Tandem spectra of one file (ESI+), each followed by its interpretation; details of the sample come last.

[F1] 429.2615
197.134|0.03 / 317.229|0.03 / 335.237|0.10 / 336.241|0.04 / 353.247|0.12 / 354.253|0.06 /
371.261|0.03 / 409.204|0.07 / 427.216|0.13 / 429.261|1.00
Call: Composition C24H38NaO5+; not identified further. tR 267 s.

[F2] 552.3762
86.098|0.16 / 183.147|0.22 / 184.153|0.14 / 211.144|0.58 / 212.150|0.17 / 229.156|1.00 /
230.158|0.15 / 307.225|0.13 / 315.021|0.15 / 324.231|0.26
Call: Best ion formula, uncertain: C28H50N5O6+. tR 186 s.
Peaks:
m/z 86.098 C5H12N+
m/z 211.144 C11H19N2O2+
m/z 229.156 C11H21N2O3+
m/z 307.225 C14H31N2O5+
Candidates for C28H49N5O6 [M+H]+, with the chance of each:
CCC(C)C(N)C(=O)N1CCCC1C(=O)NC(C(=O)N1CCCC1C(=O)NC(C(=O)O)C(C)CC)C(C)CC (in silico): 0.20
other: 0.80

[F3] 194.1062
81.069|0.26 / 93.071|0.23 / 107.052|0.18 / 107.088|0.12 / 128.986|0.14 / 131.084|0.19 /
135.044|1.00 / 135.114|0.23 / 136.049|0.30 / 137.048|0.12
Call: Unassigned. tR 245 s.

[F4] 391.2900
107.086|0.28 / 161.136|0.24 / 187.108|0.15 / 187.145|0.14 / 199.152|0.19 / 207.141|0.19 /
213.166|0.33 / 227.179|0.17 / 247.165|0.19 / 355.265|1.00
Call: Low-mass fragments fit 107.086 C8H11+. tR 291 s.

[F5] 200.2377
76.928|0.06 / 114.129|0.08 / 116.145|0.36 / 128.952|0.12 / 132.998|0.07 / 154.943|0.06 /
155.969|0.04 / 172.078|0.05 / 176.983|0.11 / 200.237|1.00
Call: Composition C13H30N+; not identified further. A better scan would help confirm this. tR 230 s.

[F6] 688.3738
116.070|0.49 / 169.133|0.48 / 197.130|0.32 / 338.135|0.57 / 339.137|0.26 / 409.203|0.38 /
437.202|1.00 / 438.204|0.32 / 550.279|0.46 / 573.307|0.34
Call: Low-mass fragments fit 116.070 C5H10NO2+. tR 182 s.

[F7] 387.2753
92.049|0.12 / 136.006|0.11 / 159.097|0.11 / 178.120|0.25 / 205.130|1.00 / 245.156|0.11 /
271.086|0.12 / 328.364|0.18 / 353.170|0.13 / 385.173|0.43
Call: Best ion formula, uncertain: C20H36N4NaO2+. A better scan would help confirm this. Much of the strong signal is not assigned to this ion. tR 206 s.

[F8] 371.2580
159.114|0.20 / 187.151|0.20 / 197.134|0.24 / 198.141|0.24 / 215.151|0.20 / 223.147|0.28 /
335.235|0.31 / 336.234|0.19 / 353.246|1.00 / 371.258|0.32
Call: Composition C24H35O3+; not identified further. tR 264 s.

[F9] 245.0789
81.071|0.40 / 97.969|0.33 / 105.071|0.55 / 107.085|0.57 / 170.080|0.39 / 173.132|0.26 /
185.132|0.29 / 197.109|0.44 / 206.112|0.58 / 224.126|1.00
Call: Best ion formula, uncertain: C12H14NaO4+. A better scan would help confirm this. Much of the strong signal is not assigned to this ion. tR 296 s.

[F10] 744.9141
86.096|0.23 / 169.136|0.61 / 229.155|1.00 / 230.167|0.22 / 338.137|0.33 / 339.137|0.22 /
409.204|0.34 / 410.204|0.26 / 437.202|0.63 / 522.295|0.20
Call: Low-mass fragments fit 86.096 C5H12N+. Commonly read as 86.096 (leucine or isoleucine immonium), though other structures fit. tR 203 s.

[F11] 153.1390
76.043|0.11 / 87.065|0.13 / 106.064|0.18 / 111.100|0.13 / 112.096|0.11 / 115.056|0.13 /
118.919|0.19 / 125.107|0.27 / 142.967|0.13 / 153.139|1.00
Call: Best ion formula, uncertain: C9H17N2+. tR 261 s.

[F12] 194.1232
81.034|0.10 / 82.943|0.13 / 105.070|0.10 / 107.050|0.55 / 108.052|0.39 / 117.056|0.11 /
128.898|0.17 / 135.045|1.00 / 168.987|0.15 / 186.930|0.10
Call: Not annotated. tR 234 s.

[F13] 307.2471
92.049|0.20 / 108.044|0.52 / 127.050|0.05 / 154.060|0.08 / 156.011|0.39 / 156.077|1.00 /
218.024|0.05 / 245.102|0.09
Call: Low-mass fragments fit 92.049 C6H6N+. tR 203 s.

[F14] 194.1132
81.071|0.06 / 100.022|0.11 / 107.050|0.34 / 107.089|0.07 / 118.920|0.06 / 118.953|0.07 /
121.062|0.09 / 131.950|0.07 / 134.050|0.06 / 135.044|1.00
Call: No confident match or formula. tR 244 s.

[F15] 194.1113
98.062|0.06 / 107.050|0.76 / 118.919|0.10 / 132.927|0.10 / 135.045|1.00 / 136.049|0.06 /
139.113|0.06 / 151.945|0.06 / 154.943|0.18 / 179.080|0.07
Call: Unknown. tR 290 s.

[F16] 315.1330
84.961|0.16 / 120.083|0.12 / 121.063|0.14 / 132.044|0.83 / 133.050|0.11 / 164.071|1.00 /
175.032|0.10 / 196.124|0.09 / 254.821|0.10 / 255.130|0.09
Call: Best ion formula, uncertain: C17H19N2O4+. tR 287 s.
Peaks:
m/z 132.044 C8H6NO+
m/z 164.071 C9H10NO2+
Candidates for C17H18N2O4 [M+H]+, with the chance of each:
COC(=O)Nc1ccc(Cc2ccc(NC(=O)OC)cc2)cc1: 0.14
COC(=O)Nc1ccc(Cc2ccccc2NC(=O)OC)cc1: 0.03
other: 0.83

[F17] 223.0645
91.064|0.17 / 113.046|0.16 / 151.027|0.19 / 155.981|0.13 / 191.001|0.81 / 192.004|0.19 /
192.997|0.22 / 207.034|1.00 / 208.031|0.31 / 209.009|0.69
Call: Best ion formula, uncertain: C9H19S3+. A better scan would help confirm this. Much of the strong signal is not assigned to this ion. tR 274 s.

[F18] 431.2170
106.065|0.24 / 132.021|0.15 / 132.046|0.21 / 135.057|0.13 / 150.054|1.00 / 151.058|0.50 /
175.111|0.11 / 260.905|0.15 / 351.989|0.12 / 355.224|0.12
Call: Best ion formula, uncertain: C23H31N2O6+. tR 253 s.

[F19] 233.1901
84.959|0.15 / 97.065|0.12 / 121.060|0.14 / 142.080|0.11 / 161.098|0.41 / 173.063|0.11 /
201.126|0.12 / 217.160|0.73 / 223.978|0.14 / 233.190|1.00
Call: Best ion formula, uncertain: C16H25O+. tR 247 s.

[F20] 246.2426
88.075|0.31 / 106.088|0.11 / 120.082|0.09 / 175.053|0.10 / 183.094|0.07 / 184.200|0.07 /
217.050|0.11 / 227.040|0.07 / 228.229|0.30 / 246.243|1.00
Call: Best ion formula, uncertain: C14H32NO2+. tR 219 s.

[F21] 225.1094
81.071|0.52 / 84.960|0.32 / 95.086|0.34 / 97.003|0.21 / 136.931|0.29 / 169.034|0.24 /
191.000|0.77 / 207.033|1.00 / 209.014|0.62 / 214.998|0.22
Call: Low-mass fragments fit 95.086 C7H11+. tR 272 s.

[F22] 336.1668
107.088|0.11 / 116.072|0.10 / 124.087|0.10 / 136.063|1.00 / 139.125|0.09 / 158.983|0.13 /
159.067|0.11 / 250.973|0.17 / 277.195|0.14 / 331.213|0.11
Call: Likely formula C15H21N5O4 ([M+H]+, ion C15H22N5O4+). Likely class: Purine nucleosides. tR 182 s.
Peaks:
m/z 116.072 C5H10NO2+
m/z 124.087 C6H10N3+
m/z 136.063 C5H6N5+
m/z 159.067 C8H7N4+

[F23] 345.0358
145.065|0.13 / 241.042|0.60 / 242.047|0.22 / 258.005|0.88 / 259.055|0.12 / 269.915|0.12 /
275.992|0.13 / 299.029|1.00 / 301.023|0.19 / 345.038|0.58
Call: Best ion formula, uncertain: C16H13N2O3S2+. A better scan would help confirm this. tR 289 s.

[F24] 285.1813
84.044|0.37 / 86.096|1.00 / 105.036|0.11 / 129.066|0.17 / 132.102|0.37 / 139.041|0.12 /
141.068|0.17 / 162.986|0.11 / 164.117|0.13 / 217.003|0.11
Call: Best ion formula, uncertain: C14H25N2O4+. tR 211 s.
Peaks:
m/z 84.044 C4H6NO+
m/z 86.096 C5H12N+
m/z 129.066 C5H9N2O2+
m/z 132.102 C6H14NO2+

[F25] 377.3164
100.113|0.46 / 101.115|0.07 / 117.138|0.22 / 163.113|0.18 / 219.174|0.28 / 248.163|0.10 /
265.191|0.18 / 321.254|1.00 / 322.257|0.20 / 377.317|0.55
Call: Likely CC(C)(C)c1cc(CCC(=O)NCCCCCCN)cc(C(C)(C)C)c1O (C23H40N2O2, [M+H]+). Likely class: Benzene and substituted derivatives. tR 245 s.
Peaks:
m/z 100.113 C6H14N+
m/z 117.138 C6H17N2+
m/z 163.113 C11H15O+
m/z 219.174 C15H23O+
m/z 265.191 C15H25N2O2+
m/z 321.254 C19H33N2O2+
m/z 377.317 C23H41N2O2+ precursor
Candidates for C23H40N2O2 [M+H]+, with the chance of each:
CC(C)(C)c1cc(CCC(=O)NCCCCCCN)cc(C(C)(C)C)c1O: 0.79
other: 0.21

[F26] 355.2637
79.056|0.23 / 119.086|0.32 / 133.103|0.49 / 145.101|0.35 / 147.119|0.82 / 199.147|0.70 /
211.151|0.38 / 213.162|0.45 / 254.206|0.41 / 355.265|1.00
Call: Composition C24H35O2+; not identified further. tR 290 s.

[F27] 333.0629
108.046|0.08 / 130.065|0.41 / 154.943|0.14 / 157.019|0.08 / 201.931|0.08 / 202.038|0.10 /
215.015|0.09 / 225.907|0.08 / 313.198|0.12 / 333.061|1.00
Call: Low-mass fragments fit 130.065 C9H8N+. Commonly read as 130.065 (indole methylene), though other structures fit. tR 204 s.

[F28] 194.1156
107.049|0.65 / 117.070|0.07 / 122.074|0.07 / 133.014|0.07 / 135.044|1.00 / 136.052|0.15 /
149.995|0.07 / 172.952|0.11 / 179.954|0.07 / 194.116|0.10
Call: Unknown. tR 210 s.

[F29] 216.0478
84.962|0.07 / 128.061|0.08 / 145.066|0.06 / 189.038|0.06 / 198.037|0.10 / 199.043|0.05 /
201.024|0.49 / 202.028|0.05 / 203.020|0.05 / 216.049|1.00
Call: Likely formula C12H9NOS ([M+H]+, ion C12H10NOS+). A better scan would help confirm this. tR 261 s.
Peaks:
m/z 145.066 C10H9O+
m/z 189.038 C11H9OS+
m/z 198.037 C12H8NS+
m/z 201.024 C11H7NOS+•
m/z 216.049 C12H10NOS+ precursor

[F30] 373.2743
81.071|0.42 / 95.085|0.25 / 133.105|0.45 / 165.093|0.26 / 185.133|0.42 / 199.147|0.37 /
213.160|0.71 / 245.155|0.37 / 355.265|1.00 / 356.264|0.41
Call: Composition C24H37O3+; not identified further. Much of the strong signal is not assigned to this ion. tR 239 s.

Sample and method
Organism: Bacteroides fragilis
Instrument: maXis
Study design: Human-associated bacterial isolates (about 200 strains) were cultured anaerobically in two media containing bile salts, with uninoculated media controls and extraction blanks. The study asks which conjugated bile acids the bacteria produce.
Run details: extract: methanol; strain: Bacteroides fragilis CL07T00C01; method: polar C18 reverse phase, positive ESI, maXis Q-ToF; material: bacterial culture; medium: fecal culture medium with bile salts; time: 72 h anaerobic incubation
Title: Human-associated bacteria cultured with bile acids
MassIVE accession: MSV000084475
